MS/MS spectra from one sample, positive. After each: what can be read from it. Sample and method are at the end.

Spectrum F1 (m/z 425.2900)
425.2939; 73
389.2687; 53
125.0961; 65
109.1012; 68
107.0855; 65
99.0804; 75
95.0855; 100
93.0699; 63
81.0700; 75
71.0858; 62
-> Precursor loses 2 H2O to 389.2687. Ranked ion formulas (unconfirmed): C24H41O6+ (score 0.79, explains 100%). Under C24H41O6+: fragment formulas: 389.2687 C24H37O4+, 109.1012 C8H13+, 107.0855 C8H11+, 99.0804 C6H11O+, 95.0855 C7H11+, 93.0699 C7H9+, 81.0700 C6H9+, 71.0858 C5H11+. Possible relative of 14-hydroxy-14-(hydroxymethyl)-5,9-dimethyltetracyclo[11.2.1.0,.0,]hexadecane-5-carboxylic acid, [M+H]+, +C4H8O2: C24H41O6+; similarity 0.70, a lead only. It comes off at 4.1 min.

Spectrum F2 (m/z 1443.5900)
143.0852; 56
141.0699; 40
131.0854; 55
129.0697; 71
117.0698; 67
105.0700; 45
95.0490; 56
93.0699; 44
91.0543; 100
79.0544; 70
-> Low-mass fragments fit 143.0852 C11H11+, 141.0699 C11H9+, 131.0854 C10H11+, 129.0697 C10H9+, 117.0698 C9H9+, 105.0700 C8H9+, 93.0699 C7H9+, 91.0543 C7H7+, 79.0544 C6H7+. Commonly read as 91.0543 (benzyl or tropylium), though other structures fit. It comes off at 4.1 min.

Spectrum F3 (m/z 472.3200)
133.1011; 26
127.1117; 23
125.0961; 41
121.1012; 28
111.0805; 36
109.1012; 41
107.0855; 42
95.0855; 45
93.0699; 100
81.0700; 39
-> Ranked ion formulas (unconfirmed): C32H42NO2+ (score 0.62, explains 100%). Under C32H42NO2+: peaks explained: 127.1117 C8H15O+, 111.0805 C7H11O+, 109.1012 C8H13+, 107.0855 C8H11+, 95.0855 C7H11+, 93.0699 C7H9+, 81.0700 C6H9+. It comes off at 4.1 min.

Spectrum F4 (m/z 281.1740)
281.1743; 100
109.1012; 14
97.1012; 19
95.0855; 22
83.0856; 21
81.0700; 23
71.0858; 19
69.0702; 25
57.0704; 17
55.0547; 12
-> Ranked ion formulas (unconfirmed): C16H25O4+ (score 0.74, explains 95%). If right, neutral C16H24O4, [M+H]+. Under C16H25O4+: fragment formulas: 109.1012 C8H13+, 97.1012 C7H13+, 95.0855 C7H11+, 83.0856 C6H11+, 81.0700 C6H9+, 71.0858 C5H11+, 69.0702 C5H9+, 57.0704 C4H9+, 55.0547 C4H7+. It comes off at 4.1 min.

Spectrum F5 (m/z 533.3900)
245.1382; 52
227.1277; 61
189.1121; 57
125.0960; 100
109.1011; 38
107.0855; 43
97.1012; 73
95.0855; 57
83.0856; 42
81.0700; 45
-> Low-mass fragments fit 109.1011 C8H13+, 107.0855 C8H11+, 97.1012 C7H13+, 95.0855 C7H11+, 83.0856 C6H11+, 81.0700 C6H9+. It comes off at 4.1 min.

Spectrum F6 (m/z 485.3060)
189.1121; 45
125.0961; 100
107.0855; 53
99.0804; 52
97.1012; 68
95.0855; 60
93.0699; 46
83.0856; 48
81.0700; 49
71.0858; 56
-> Low-mass fragments fit 107.0855 C8H11+, 97.1012 C7H13+, 95.0855 C7H11+, 93.0699 C7H9+, 83.0856 C6H11+, 81.0700 C6H9+, 71.0858 C5H11+. It comes off at 4.1 min.

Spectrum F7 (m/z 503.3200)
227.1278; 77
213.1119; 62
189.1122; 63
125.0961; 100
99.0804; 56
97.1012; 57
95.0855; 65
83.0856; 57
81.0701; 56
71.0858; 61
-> Ranked ion formulas (unconfirmed): C26H47O9+ (score 0.79, explains 96%); C30H47O4S+ (score 0.12, explains 96%). If right, neutral C26H46O9, [M+H]+. Under C26H47O9+: peaks explained: 227.1278 C12H19O4+, 213.1119 C11H17O4+, 189.1122 C9H17O4+, 99.0804 C6H11O+, 97.1012 C7H13+, 95.0855 C7H11+, 83.0856 C6H11+, 81.0701 C6H9+, 71.0858 C5H11+. It comes off at 4.2 min.

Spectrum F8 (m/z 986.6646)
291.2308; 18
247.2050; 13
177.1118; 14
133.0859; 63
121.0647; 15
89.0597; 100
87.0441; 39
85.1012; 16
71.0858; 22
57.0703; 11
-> [M+NH4]+ of C49H92O18; a weak lead is CCCCCCCCCc1ccc(OCCOCCOCCOCCOCCOCCOCCOCCOCCOCCOCCOCCOCCOCCOCCOCCOCCO)cc1 or something close to it. Estimated probability 0.52. It comes off at 4.4 min.
Assigned peaks: 57.0703: C4H9+; 71.0858: C5H11+; 85.1012: C6H13+; 87.0441: C4H7O2+; 89.0597: C4H9O2+; 121.0647: C8H9O+; 177.1118: C8H17O4+; 247.2050: C17H27O+; 291.2308: C19H31O2+
Structure candidates for C49H92O18 [M+NH4]+, most likely first: 37% CCCCCCCCCc1ccc(OCCOCCOCCOCCOCCOCCOCCOCCOCCOCCOCCOCCOCCOCCOCCOCCOCCO)cc1; 8% CCCCCCC(C)(C)c1ccc(OCCOCCOCCOCCOCCOCCOCCOCCOCCOCCOCCOCCOCCOCCOCCOCCOCCO)cc1; 7% CCCCCC(C)(CC)c1ccc(OCCOCCOCCOCCOCCOCCOCCOCCOCCOCCOCCOCCOCCOCCOCCOCCOCCO)cc1; 48% other

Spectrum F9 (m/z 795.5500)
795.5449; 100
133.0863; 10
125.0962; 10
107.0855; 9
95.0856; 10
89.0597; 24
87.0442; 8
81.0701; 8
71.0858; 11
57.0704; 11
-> Low-mass fragments fit 107.0855 C8H11+, 95.0856 C7H11+, 89.0597 C4H9O2+, 87.0442 C4H7O2+, 81.0701 C6H9+, 71.0858 C5H11+, 57.0704 C4H9+. Commonly read as 89.0597 (polyethylene glycol unit), though other structures fit. It comes off at 4.5 min.

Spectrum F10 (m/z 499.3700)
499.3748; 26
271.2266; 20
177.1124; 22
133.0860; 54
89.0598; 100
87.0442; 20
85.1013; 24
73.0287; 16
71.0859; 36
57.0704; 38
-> Low-mass fragments fit 89.0598 C4H9O2+, 87.0442 C4H7O2+, 85.1013 C6H13+, 73.0287 C3H5O2+, 71.0859 C5H11+, 57.0704 C4H9+. Commonly read as 89.0598 (polyethylene glycol unit), though other structures fit. It comes off at 4.7 min.

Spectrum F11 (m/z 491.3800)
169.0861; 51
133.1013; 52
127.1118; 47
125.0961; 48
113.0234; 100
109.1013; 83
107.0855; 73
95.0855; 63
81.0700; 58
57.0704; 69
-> Low-mass fragments fit 113.0234 C5H5O3+, 109.1013 C8H13+, 107.0855 C8H11+, 95.0855 C7H11+, 81.0700 C6H9+, 57.0704 C4H9+. Ranked ion formulas (unconfirmed): C24H51N4O6+ (score 0.19, explains 96%). It comes off at 4.8 min.

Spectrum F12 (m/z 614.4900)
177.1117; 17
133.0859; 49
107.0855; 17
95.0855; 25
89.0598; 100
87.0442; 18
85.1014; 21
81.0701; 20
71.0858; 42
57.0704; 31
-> Low-mass fragments fit 107.0855 C8H11+, 95.0855 C7H11+, 89.0598 C4H9O2+, 87.0442 C4H7O2+, 85.1014 C6H13+, 81.0701 C6H9+, 71.0858 C5H11+, 57.0704 C4H9+. Commonly read as 89.0598 (polyethylene glycol unit), though other structures fit. It comes off at 4.8 min.

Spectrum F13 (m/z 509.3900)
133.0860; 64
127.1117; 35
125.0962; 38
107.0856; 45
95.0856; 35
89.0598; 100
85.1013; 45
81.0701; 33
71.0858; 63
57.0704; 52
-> Low-mass fragments fit 107.0856 C8H11+, 95.0856 C7H11+, 89.0598 C4H9O2+, 85.1013 C6H13+, 81.0701 C6H9+, 71.0858 C5H11+, 57.0704 C4H9+. Commonly read as 89.0598 (polyethylene glycol unit), though other structures fit. It comes off at 4.9 min.

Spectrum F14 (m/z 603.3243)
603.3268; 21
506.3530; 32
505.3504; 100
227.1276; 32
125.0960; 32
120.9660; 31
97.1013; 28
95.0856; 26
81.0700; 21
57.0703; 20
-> Tentatively the lipid PA 25:1;O2 (C28H53O10P, [M+Na]+). This ion alone may not settle the call. Estimated probability 0.55. It comes off at 4.9 min.
Assigned peaks: 57.0703: C4H9+; 81.0700: C6H9+; 95.0856: C7H11+; 97.1013: C7H13+; 227.1276: C12H19O4+; 505.3504: C28H50NaO6+ loss of H3PO4; 603.3268: C28H53NaO10P+ (precursor)

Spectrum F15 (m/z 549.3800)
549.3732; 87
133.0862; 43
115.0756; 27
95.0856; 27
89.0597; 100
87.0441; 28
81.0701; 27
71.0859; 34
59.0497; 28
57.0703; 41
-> Low-mass fragments fit 115.0756 C6H11O2+, 95.0856 C7H11+, 89.0597 C4H9O2+, 87.0441 C4H7O2+, 81.0701 C6H9+, 71.0859 C5H11+, 59.0497 C3H7O+, 57.0703 C4H9+. Commonly read as 89.0597 (polyethylene glycol unit), though other structures fit. Ranked ion formulas (unconfirmed): C32H53O7+ (score 0.46, explains 100%). It comes off at 5.1 min.

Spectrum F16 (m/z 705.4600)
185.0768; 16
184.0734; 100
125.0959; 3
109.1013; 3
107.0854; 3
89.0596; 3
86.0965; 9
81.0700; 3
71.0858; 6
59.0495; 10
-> Low-mass fragments fit 86.0965 C5H12N+, 71.0858 C5H11+, 59.0495 C3H7O+. Ranked ion formulas (unconfirmed): C39H66N2O7P+ (score 0.16, explains 100%). It comes off at 5.1 min.

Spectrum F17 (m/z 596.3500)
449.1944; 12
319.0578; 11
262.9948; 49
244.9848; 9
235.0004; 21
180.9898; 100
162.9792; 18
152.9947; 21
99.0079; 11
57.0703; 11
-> Low-mass fragments fit 99.0079 C4H3O3+, 57.0703 C4H9+. It comes off at 5.1 min.

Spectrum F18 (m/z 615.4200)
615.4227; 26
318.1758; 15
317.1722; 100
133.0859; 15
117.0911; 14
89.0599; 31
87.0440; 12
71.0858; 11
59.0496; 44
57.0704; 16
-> Likely formula C35H60O7 ([M+Na]+, ion C35H60NaO7+). A better scan would help confirm this. Estimated probability 0.78. It comes off at 5.1 min.
Assigned peaks: 57.0704: C4H9+; 59.0496: C3H7O+; 71.0858: C5H11+; 87.0440: C4H7O2+; 117.0911: C6H13O2+; 317.1722: C17H26NaO4+; 615.4227: C35H60NaO7+ (precursor)

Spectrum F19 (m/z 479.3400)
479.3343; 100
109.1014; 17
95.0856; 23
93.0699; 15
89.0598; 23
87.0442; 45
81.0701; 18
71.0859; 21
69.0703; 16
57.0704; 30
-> Low-mass fragments fit 109.1014 C8H13+, 95.0856 C7H11+, 93.0699 C7H9+, 89.0598 C4H9O2+, 87.0442 C4H7O2+, 81.0701 C6H9+, 71.0859 C5H11+, 69.0703 C5H9+, 57.0704 C4H9+. Commonly read as 89.0598 (polyethylene glycol unit), though other structures fit. Ranked ion formulas (unconfirmed): C25H51O6S+ (score 0.22, explains 91%). It comes off at 5.1 min.

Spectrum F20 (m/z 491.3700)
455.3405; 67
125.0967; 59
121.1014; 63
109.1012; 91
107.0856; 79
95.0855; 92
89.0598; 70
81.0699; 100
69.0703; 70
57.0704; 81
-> Low-mass fragments fit 109.1012 C8H13+, 107.0856 C8H11+, 95.0855 C7H11+, 89.0598 C4H9O2+, 81.0699 C6H9+, 69.0703 C5H9+, 57.0704 C4H9+. Commonly read as 89.0598 (polyethylene glycol unit), though other structures fit. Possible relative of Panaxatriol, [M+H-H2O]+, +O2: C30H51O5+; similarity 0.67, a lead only. It comes off at 5.1 min.

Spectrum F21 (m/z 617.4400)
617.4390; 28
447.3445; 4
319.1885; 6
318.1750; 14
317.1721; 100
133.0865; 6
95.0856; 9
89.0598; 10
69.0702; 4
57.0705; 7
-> Low-mass fragments fit 95.0856 C7H11+, 89.0598 C4H9O2+, 57.0705 C4H9+. It comes off at 5.2 min.

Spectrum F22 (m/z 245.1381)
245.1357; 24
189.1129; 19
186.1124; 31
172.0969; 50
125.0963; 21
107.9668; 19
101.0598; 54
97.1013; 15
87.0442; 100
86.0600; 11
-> Tentative composition C12H21O5+. Possibly formed in the source. Estimated probability 0.88. It comes off at 5.3 min.
Assigned peaks: 87.0442: C4H7O2+ loss of C8H14O3; 97.1013: C7H13+ loss of C5H8O5; 101.0598: C5H9O2+ loss of C7H12O3; 189.1129: C9H17O4+ loss of C3H4O; 245.1357: C12H21O5+ (precursor)

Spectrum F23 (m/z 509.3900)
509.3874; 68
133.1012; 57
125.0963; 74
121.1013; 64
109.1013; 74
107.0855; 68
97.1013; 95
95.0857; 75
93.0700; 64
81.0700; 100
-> Low-mass fragments fit 109.1013 C8H13+, 107.0855 C8H11+, 97.1013 C7H13+, 95.0857 C7H11+, 93.0700 C7H9+, 81.0700 C6H9+. It comes off at 5.3 min.

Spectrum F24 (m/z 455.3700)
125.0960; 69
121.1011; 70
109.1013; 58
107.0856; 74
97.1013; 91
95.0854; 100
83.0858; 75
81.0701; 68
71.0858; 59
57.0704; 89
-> Low-mass fragments fit 109.1013 C8H13+, 107.0856 C8H11+, 97.1013 C7H13+, 95.0854 C7H11+, 83.0858 C6H11+, 81.0701 C6H9+, 71.0858 C5H11+, 57.0704 C4H9+. It comes off at 5.3 min.

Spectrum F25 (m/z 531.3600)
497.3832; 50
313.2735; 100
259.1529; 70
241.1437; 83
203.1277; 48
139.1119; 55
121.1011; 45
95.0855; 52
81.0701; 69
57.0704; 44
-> Low-mass fragments fit 139.1119 C9H15O+, 95.0855 C7H11+, 81.0701 C6H9+, 57.0704 C4H9+. It comes off at 5.3 min.

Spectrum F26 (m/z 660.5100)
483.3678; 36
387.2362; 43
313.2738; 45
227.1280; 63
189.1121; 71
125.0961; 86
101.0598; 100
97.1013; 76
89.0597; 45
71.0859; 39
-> Low-mass fragments fit 97.1013 C7H13+, 89.0597 C4H9O2+, 71.0859 C5H11+. Commonly read as 89.0597 (polyethylene glycol unit), though other structures fit. It comes off at 5.5 min.

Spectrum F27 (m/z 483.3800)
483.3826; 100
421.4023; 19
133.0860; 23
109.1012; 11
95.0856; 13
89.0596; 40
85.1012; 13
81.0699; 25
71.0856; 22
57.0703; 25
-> Likely formula C30H52O3 ([M+Na]+, ion C30H52NaO3+). A better scan would help confirm this. Estimated probability 0.82. It comes off at 5.7 min.
Assigned peaks: 57.0703: C4H9+; 71.0856: C5H11+; 81.0699: C6H9+; 85.1012: C6H13+; 95.0856: C7H11+; 109.1012: C8H13+; 483.3826: C30H52NaO3+ (precursor)

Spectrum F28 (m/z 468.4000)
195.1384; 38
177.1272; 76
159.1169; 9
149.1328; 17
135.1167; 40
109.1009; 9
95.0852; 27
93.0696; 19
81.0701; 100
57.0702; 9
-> Low-mass fragments fit 159.1169 C12H15+, 149.1328 C11H17+, 135.1167 C10H15+, 109.1009 C8H13+, 95.0852 C7H11+, 93.0696 C7H9+, 81.0701 C6H9+, 57.0702 C4H9+. It comes off at 5.8 min.

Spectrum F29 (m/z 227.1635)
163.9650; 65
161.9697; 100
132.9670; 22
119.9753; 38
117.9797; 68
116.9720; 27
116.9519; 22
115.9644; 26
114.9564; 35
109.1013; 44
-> Tentative composition C13H23O3+. This spectrum alone may not be enough to confirm it. Much of the strong signal is not assigned to this ion. It comes off at 5.9 min.

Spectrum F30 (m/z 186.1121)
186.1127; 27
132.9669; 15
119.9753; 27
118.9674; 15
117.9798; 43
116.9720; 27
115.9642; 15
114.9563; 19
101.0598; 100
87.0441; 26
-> Tentative composition C9H16NO3+. Much of the strong signal is not assigned to this ion. It comes off at 6.1 min.

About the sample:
Species: Homo sapiens
MS platform: Q Exactive
Sample metadata: time: day 8; method: C18 reverse phase, positive ESI, Q Exactive; extract: ethanol-water (9:1); material: oral cavity swab
